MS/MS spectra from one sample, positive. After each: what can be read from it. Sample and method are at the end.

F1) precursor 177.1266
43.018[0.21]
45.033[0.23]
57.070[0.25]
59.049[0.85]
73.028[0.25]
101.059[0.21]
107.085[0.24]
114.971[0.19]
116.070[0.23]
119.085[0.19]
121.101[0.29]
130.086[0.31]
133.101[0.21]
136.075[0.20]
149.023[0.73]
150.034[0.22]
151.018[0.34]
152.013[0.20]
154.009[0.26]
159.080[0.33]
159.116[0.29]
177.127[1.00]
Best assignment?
Likely formula C12H16O ([M+H]+, ion C12H17O+). tR 1513 s.

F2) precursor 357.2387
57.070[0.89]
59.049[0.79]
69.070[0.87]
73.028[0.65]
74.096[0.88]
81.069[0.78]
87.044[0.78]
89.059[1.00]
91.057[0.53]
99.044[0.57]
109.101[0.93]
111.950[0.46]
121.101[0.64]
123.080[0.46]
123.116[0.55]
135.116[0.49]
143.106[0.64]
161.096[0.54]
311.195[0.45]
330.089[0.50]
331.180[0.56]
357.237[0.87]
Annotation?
Likely Triethylene Glycol Monododecyl Ether, CCCCCCCCCCCCOCCOCCOCCO or a close isomer (C18H38O4, [M+K]+). Class: Organooxygen compounds. This ion alone may not settle the call. Confidence 0.82. tR 1500 s.
Peak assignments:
  57.070 = C4H9+
  59.049 = C3H7O+
  69.070 = C5H9+
  73.028 = C3H5O2+
  81.069 = C6H9+
  87.044 = C4H7O2+
  99.044 = C5H7O2+
  109.101 = C8H13+
  121.101 = C9H13+
  123.080 = C8H11O+
  123.116 = C9H15+
  135.116 = C10H15+
  143.106 = C8H15O2+
  357.237 = C18H38KO4+ precursor

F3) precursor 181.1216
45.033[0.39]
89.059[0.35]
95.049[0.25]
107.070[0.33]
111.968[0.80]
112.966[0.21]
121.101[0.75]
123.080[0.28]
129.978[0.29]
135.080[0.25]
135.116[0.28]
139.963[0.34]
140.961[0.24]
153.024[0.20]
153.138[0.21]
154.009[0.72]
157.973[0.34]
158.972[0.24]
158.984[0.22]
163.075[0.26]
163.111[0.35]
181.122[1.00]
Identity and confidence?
Likely formula C11H16O2 ([M+H]+, ion C11H17O2+). tR 1504 s.

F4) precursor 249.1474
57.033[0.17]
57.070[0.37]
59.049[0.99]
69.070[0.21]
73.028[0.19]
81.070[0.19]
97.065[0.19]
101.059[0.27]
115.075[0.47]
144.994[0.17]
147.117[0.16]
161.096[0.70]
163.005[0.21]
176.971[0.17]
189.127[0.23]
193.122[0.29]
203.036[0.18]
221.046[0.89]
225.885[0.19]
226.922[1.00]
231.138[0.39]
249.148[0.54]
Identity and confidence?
Likely formula C15H20O3 ([M+H]+, ion C15H21O3+). Confidence 0.90. tR 1503 s.
Peak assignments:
  57.033 = C3H5O+
  57.070 = C4H9+
  59.049 = C3H7O+
  69.070 = C5H9+
  73.028 = C3H5O2+
  81.070 = C6H9+
  97.065 = C6H9O+
  101.059 = C5H9O2+
  115.075 = C6H11O2+
  147.117 = C11H15+
  161.096 = C11H13O+
  189.127 = C13H17O+
  193.122 = C12H17O2+
  231.138 = C15H19O2+
  249.148 = C15H21O3+ precursor

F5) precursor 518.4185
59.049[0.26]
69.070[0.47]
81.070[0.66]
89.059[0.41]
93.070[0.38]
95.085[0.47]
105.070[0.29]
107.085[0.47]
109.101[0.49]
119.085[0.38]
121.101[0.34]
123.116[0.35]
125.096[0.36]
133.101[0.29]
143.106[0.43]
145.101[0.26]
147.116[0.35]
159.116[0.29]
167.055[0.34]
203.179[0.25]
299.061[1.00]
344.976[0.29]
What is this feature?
Low-mass fragments fit 159.116 C12H15+, 147.116 C11H15+, 145.101 C11H13+, 143.106 C8H15O2+, 133.101 C10H13+, 125.096 C8H13O+, 123.116 C9H15+, 121.101 C9H13+, 119.085 C9H11+, 109.101 C8H13+, 107.085 C8H11+, 105.070 C8H9+, 95.085 C7H11+, 93.070 C7H9+, 89.059 C4H9O2+, 81.070 C6H9+, 69.070 C5H9+, 59.049 C3H7O+. tR 1511 s.

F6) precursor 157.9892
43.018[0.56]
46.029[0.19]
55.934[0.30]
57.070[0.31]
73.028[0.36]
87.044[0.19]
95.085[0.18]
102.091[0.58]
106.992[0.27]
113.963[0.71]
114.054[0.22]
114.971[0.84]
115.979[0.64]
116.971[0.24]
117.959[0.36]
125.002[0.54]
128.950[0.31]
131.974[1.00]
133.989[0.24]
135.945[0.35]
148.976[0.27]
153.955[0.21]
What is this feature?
Probably not a sample metabolite as such: iron adduct ion, FeC4H8NO2+. Confidence 0.97. tR 1511 s.

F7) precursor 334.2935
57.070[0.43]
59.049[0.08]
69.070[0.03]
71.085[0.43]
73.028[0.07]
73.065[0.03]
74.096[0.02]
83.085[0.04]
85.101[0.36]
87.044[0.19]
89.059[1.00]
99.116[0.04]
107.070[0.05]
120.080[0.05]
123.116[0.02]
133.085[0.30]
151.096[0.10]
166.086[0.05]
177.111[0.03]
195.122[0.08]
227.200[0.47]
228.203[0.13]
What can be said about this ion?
Best ion formula, uncertain: C18H40NO4+. Confidence 0.59. tR 1503 s.
Peak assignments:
  57.070 = C4H9+
  59.049 = C3H7O+
  71.085 = C5H11+
  73.028 = C3H5O2+
  85.101 = C6H13+
  87.044 = C4H7O2+
  99.116 = C7H15+
  107.070 = C4H11O3+
  151.096 = C6H15O4+
Possible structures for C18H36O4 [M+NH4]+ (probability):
  2-[2-(2-dodec-1-enoxyethoxy)ethoxy]ethanol, CCCCCCCCCCC=COCCOCCOCCO: 25%
  none of these: 75%

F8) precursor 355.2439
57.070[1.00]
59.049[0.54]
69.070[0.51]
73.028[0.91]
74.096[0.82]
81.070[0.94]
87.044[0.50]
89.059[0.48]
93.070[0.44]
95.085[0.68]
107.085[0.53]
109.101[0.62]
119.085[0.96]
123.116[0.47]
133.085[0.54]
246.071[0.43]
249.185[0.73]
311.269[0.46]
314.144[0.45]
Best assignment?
Likely formula C18H36O5 ([M+Na]+, ion C18H36NaO5+). This ion alone may not settle the call. Confidence 0.88. tR 1507 s.
Peak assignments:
  57.070 = C4H9+
  59.049 = C3H7O+
  69.070 = C5H9+
  73.028 = C3H5O2+
  81.070 = C6H9+
  87.044 = C4H7O2+
  93.070 = C7H9+
  95.085 = C7H11+
  107.085 = C8H11+
  109.101 = C8H13+
  119.085 = C9H11+
  123.116 = C9H15+
  249.185 = C16H25O2+

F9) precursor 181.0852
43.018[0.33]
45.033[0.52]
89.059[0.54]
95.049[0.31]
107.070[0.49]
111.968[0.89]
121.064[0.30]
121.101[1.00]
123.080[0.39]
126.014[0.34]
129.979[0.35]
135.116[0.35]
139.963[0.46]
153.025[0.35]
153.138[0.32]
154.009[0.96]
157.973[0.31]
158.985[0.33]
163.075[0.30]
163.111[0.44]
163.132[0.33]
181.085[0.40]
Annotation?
Likely formula C10H12O3 ([M+H]+, ion C10H13O3+). tR 1510 s.

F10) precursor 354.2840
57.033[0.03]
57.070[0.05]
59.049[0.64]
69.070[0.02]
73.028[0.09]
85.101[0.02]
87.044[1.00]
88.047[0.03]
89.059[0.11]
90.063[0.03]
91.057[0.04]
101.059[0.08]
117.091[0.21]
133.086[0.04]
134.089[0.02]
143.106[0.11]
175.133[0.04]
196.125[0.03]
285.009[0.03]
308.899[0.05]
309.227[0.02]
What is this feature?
Likely formula C17H36O6 ([M+NH4]+, ion C17H40NO6+). Class: Organooxygen compounds. Confidence 0.83. tR 1499 s.
Peak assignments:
  57.070 = C4H9+
  59.049 = C3H7O+
  73.028 = C3H5O2+
  87.044 = C4H7O2+
  89.059 = C4H9O2+
  101.059 = C5H9O2+
  117.091 = C6H13O2+
  143.106 = C8H15O2+
  175.133 = C9H19O3+
Possible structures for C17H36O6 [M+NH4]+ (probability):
  CCOCC(C)OCC(C)OCC(C)OCC(C)OCC(C)O: 10%
  CCOC(C)COC(C)COC(C)COC(C)COC(C)CO: 4%
  none of these: 86%

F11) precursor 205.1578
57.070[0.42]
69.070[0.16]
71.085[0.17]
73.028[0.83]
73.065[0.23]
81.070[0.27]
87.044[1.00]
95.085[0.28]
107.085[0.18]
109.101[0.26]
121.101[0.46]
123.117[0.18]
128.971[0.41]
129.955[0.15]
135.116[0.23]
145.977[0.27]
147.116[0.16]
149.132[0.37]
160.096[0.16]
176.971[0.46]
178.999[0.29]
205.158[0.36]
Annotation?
Composition C14H21O+; not identified further. tR 1508 s.

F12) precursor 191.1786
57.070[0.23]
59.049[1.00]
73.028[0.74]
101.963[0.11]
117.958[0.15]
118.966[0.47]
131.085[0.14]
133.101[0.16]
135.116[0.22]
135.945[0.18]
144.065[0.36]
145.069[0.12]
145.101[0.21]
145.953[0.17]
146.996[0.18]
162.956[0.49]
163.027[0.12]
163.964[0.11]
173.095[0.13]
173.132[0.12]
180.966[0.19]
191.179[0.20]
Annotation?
Best ion formula, uncertain: C14H23+. The call may need more than this one scan. Much of the strong signal is not assigned to this ion. tR 1511 s.

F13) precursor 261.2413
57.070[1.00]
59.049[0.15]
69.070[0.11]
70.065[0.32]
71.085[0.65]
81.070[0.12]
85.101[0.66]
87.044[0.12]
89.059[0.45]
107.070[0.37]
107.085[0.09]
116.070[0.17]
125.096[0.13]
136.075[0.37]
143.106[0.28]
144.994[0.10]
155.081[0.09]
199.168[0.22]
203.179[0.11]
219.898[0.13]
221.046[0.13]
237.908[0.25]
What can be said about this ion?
Low-mass fragments fit 107.070 C4H11O3+, 89.059 C4H9O2+, 85.101 C6H13+, 71.085 C5H11+, 59.049 C3H7O+, 57.070 C4H9+. tR 1505 s.

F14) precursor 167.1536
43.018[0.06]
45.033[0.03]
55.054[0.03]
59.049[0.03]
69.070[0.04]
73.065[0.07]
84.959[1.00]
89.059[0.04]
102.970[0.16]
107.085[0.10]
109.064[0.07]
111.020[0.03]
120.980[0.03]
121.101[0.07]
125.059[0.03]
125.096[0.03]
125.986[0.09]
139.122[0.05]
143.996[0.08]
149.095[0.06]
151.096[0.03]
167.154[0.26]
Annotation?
Best ion formula, uncertain: C10H19N2+. The call may need more than this one scan. Much of the strong signal is not assigned to this ion. tR 1500 s.

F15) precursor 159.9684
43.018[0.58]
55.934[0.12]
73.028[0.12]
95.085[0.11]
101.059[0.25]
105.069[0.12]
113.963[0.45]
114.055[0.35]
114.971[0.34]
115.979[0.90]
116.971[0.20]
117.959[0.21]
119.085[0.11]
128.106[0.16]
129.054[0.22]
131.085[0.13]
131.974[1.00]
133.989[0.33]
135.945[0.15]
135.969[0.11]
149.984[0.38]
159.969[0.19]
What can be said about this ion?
Probably not a sample metabolite as such: iron adduct ion, FeC3H6NO3+. Confidence 0.97. tR 1501 s.

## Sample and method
Organism: Archangium primigenium
Mass spectrometer: Orbitrap Fusion
Sample metadata: method: Orbitrap Fusion
Study: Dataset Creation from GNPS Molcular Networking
